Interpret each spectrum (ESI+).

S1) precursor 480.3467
480.3463 100 precursor
104.1071 42 C5H14NO+
86.0600 37 C4H8NO+
86.0964 26 C5H12N+
184.0735 24 C5H15NO4P+
124.9999 17 C2H6O4P+
149.0234 16 C8H5O3+
181.0262 11 C5H10O5P+
89.0597 9
133.0863 9
Call: Ion C24H51NO6P+, likely [M+H]+ of C24H50NO6P; structure open. Likely class: Glycerophospholipids. The spectrum may be mixed. Retention 2.7 min. Collision energy 35.

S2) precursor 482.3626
104.1071 100 C5H14NO+
482.3617 70 precursor
89.0598 58
283.1757 48
133.0861 44
465.3798 34
184.0736 28 C5H15NO4P+
86.0965 19 C5H12N+
71.0856 13 C5H11+
125.0000 13 C2H6O4P+
Call: Best ion formula, uncertain: C24H53NO6P+. The spectrum may be mixed. Retention 2.7 min. Collision energy 35.

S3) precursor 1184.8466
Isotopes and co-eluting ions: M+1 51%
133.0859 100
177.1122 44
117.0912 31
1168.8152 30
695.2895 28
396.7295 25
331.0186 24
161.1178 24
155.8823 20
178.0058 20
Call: Fragments with one fitting formula: 161.1178 C8H17O3+, 117.0912 C6H13O2+. Retention 2.7 min. Collision energy 35.

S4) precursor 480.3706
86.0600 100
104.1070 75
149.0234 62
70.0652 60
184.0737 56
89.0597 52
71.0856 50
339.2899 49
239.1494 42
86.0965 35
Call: Fragments with one fitting formula: 104.1070 C5H14NO+, 89.0597 C4H9O2+, 86.0965 C5H12N+, 86.0600 C4H8NO+, 71.0856 C5H11+, 70.0652 C4H8N+. Possible markers: 104.1070 (choline), 89.0597 (polyethylene glycol unit), 70.0652 (proline immonium). The spectrum may be mixed. Retention 2.7 min. Collision energy 35.

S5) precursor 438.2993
89.0597 100
239.1493 89
266.2847 81 C18H36N+
133.0860 75
421.3540 73
438.2993 34 precursor
71.0855 32 C5H11+
284.2953 31 C18H38NO+
85.1012 19 C6H13+
420.2885 16 C21H43NO5P+ loss of H2O
Call: Best ion formula, uncertain: C21H45NO6P+. The spectrum may be mixed. Retention 2.7 min. Collision energy 35.

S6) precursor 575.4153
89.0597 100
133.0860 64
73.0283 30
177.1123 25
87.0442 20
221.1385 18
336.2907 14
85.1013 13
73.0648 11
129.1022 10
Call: Fragments with one fitting formula: 129.1022 C6H13N2O+, 89.0597 C4H9O2+, 87.0442 C4H7O2+, 85.1013 C6H13+, 73.0648 C4H9O+, 73.0283 C3H5O2+. Possible markers: 89.0597 (polyethylene glycol unit). Retention 2.7 min. Collision energy 35.

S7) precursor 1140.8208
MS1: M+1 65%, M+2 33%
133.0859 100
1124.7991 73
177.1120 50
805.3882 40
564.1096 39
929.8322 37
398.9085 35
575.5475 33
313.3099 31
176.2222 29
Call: Best ion formula, uncertain: C56H118NO21+. Retention 2.7 min. Collision energy 35.

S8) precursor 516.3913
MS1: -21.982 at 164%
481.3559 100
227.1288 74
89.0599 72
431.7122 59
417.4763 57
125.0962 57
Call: Best ion formula, uncertain: C28H54NO7+. A better scan would help confirm this. Retention 2.7 min. Collision energy 35.

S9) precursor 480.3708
70.0650 100
149.0233 55 C8H5O3+
339.2903 54 C21H39O3+
89.0598 42
71.0856 41 C5H11+
308.2941 31 C20H38NO+
104.1070 30
239.1492 30
133.0860 23
469.8478 21
Call: Best ion formula, uncertain: C28H50NO5+. A better scan would help confirm this. Retention 2.8 min. Collision energy 35.

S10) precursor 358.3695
358.3691 100 precursor
340.3571 5 C22H46NO+ loss of H2O
106.0862 5 C4H12NO2+
88.0756 4 C4H10NO+
118.1017 3
143.0187 3
Call: Best ion formula, uncertain: C22H48NO2+. Retention 2.8 min. Collision energy 35.
Ranked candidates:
  behenic-acid, CCCCCCCCCCCCCCCCCCCCCC(=O)O as [M+NH4]+ (30%)
  Stearyldiethanolamine, CCCCCCCCCCCCCCCCCCN(CCO)CCO as [M+H]+ (3%)
  other (67%)

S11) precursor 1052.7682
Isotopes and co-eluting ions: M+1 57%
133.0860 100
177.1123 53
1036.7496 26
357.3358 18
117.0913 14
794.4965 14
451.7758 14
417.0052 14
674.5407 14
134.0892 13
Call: Fragments with one fitting formula: 117.0913 C6H13O2+. Retention 2.8 min. Collision energy 35.

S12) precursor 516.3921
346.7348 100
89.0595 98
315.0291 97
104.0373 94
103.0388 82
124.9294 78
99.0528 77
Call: Best ion formula, uncertain: C28H54NO7+. A better scan would help confirm this. Much of the strong signal is not assigned to this ion. Retention 2.8 min. Collision energy 35.

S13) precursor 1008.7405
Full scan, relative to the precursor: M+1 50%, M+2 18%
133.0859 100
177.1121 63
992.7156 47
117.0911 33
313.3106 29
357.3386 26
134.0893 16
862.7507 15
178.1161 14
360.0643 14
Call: Fragments with one fitting formula: 117.0911 C6H13O2+. Retention 2.8 min. Collision energy 35.

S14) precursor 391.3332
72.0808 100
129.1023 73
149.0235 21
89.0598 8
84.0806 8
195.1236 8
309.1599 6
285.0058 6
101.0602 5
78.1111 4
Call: Fragments with one fitting formula: 129.1023 C6H13N2O+, 89.0598 C4H9O2+, 84.0806 C5H10N+, 72.0808 C4H10N+. Retention 2.8 min. Collision energy 35.

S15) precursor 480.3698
85.0284 100 C4H5O2+
239.1492 68
89.0597 59
70.0652 49
133.0860 46
149.0235 36 C8H5O3+
439.1347 28
241.2166 28 C15H29O2+
339.2909 25
86.0966 23
Call: Best ion formula, uncertain: C28H50NO5+. A better scan would help confirm this. The spectrum may be mixed. Retention 2.8 min. Collision energy 35.

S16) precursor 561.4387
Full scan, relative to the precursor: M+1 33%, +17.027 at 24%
129.1023 100 C6H13N2O+
362.3064 43 C23H40NO2+
334.3110 25 C22H40NO+
490.3654 14 C28H48N3O4+ loss of C4H9N
462.3707 12
543.4284 12 C32H55N4O3+ loss of H2O
433.3431 11 C26H45N2O3+
561.4391 6 precursor
210.1237 6 C10H16N3O2+
Call: Best ion formula, uncertain: C32H57N4O4+. Retention 2.9 min. Collision energy 35.

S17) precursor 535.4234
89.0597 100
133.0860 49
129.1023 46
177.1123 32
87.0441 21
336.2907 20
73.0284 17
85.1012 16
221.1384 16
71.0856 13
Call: Fragments with one fitting formula: 129.1023 C6H13N2O+, 89.0597 C4H9O2+, 87.0441 C4H7O2+, 85.1012 C6H13+, 73.0284 C3H5O2+, 71.0856 C5H11+. Possible markers: 89.0597 (polyethylene glycol unit). The spectrum may be mixed. Retention 2.9 min. Collision energy 35.

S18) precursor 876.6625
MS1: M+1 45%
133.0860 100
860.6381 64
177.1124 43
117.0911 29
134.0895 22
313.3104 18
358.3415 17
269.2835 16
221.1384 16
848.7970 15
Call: Composition C44H94NO15+; not identified further. A better scan would help confirm this. Retention 2.9 min. Collision energy 35.

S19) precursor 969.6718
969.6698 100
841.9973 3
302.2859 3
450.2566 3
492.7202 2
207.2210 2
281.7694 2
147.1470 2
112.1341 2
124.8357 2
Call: Composition C48H98NaO17+; not identified further. This ion alone may not settle the call. Retention 2.9 min. Collision energy 35.

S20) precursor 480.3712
85.0285 100 C4H5O2+
89.0596 85
133.0859 84
149.0235 56 C8H5O3+
439.1342 50
69.0698 45 C5H9+
239.1493 38
388.4538 38
196.9161 34
193.2361 31
Call: Best ion formula, uncertain: C28H50NO5+. A better scan would help confirm this. Retention 2.9 min. Collision energy 35.

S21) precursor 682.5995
682.5988 100 precursor
89.0596 30
133.0860 17
177.1121 9
664.5893 9 C41H78NO5+ loss of H2O
87.0440 7 C4H7O2+
646.5771 6 C41H76NO4+ loss of 2 H2O
524.4686 6 C32H62NO4+
85.1012 4 C6H13+
564.5017 4
Call: Best ion formula, uncertain: C41H80NO6+. The spectrum may be mixed. Retention 2.9 min. Collision energy 35.

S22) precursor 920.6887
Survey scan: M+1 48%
133.0860 100
177.1122 57 C8H17O4+
904.6646 56
313.3105 19 C20H41O2+
134.0894 17
97.1011 15 C7H13+
358.3387 15
314.3141 14
117.0909 13 C6H13O2+
283.1741 12
Call: [M+NH4]+ of C46H94O16; a weak lead is CCCCCCCCCCCCCCCCOCCOCCOCCOCCOCCOCCOCCOCCOCCOCCOCCOCCOCCOCCOCCO or something close to it. Retention 2.9 min. Collision energy 35.
Ranked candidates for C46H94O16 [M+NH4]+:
  CCCCCCCCCCCCCCCCOCCOCCOCCOCCOCCOCCOCCOCCOCCOCCOCCOCCOCCOCCOCCO (52%)
  other (48%)

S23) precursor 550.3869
184.0735 100 C5H15NO4P+
550.3877 61 precursor
104.1070 52 C5H14NO+
89.0597 45
133.0860 30
86.0964 16 C5H12N+
177.1124 13
532.3771 12 C28H55NO6P+ loss of H2O
125.0000 9 C2H6O4P+
73.0285 8 C3H5O2+
Call: Likely the lipid LPC 20:1 (C28H56NO7P, [M+H]+). The spectrum may be mixed. Retention 2.9 min. Collision energy 35.

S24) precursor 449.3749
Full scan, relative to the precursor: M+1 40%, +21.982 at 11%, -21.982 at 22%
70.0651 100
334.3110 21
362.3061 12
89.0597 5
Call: Candidate ion formulas, none certain: C27H49N2O3+ (score 0.88, explains 66%). If right, neutral C27H48N2O3, [M+H]+. Assuming C27H49N2O3+: peaks explained: 362.3061 C23H40NO2+, 334.3110 C22H40NO+, 70.0651 C4H8N+. Retention 2.9 min. Collision energy 35.

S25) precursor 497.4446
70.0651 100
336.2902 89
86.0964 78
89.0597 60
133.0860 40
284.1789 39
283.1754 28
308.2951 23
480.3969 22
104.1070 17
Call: Fragments with one fitting formula: 104.1070 C5H14NO+, 89.0597 C4H9O2+, 86.0964 C5H12N+, 70.0651 C4H8N+. Possible markers: 104.1070 (choline), 89.0597 (polyethylene glycol unit), 70.0651 (proline immonium). The spectrum may be mixed. Retention 2.9 min. Collision energy 35.

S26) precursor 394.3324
195.1229 100
89.0597 74
377.3277 40 C24H43NO2+•
133.0860 37
71.0855 37 C5H11+
85.1012 20 C6H13+
86.0964 14 C5H12N+
151.0966 12
177.1124 12
227.2008 9 C14H27O2+
Call: Best ion formula, uncertain: C24H44NO3+. The call may need more than this one scan. The spectrum may be mixed. Retention 2.9 min. Collision energy 35.

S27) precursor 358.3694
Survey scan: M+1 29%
358.3691 100 precursor
103.0388 11
340.3584 9 C22H46NO+ loss of H2O
106.0862 7 C4H12NO2+
96.0018 7
103.0753 7 C5H11O2+
Call: Best ion formula, uncertain: C22H48NO2+. Retention 2.9 min. Collision energy 35.
Ranked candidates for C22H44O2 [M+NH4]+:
  behenic-acid, CCCCCCCCCCCCCCCCCCCCCC(=O)O (11%)
  other (89%)

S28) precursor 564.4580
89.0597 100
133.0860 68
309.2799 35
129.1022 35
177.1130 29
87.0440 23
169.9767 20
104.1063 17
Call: Fragments with one fitting formula: 129.1022 C6H13N2O+, 89.0597 C4H9O2+, 87.0440 C4H7O2+. Possible markers: 89.0597 (polyethylene glycol unit). Retention 2.9 min. Collision energy 35.

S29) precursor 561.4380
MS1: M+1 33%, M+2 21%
129.1023 100 C6H13N2O+
362.3063 60 C23H40NO2+
334.3111 30 C22H40NO+
336.2903 22 C21H38NO2+
433.3451 18
543.4297 14
462.3710 13
561.4458 13
490.3658 12 C28H48N3O4+ loss of C4H9N
285.7589 9
Call: Best ion formula, uncertain: C32H57N4O4+. Retention 3.0 min. Collision energy 35.

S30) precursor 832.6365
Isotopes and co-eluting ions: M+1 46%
133.0860 100
89.0597 83 C4H9O2+
177.1126 44 C8H17O4+
817.6027 38
635.3864 17
117.0912 12 C6H13O2+
221.1381 11 C10H21O5+
314.3134 10
175.0969 9 C8H15O4+
227.2000 9 C14H27O2+
Call: Ion C42H90NO14+, likely [M+NH4]+ of C42H86O14; structure open. Retention 3.0 min. Collision energy 35.
Ranked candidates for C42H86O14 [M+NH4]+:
  CCCCCCCCCCCCCCCCOCCOCCOCCOCCOCCOCCOCCOCCOCCOCCOCCOCCOCCO (30%)
  other (70%)

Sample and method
Source: Homo sapiens
Mass spectrometer: Obitrap ID-X Tribrid
Study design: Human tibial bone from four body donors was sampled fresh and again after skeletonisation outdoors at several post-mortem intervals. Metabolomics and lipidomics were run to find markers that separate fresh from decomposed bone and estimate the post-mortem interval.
Decomposition stage: Fresh
Time: 2-10 days (fresh, pre-placement)
Material: tibial bone
Clinical group: deceased body donor
Method: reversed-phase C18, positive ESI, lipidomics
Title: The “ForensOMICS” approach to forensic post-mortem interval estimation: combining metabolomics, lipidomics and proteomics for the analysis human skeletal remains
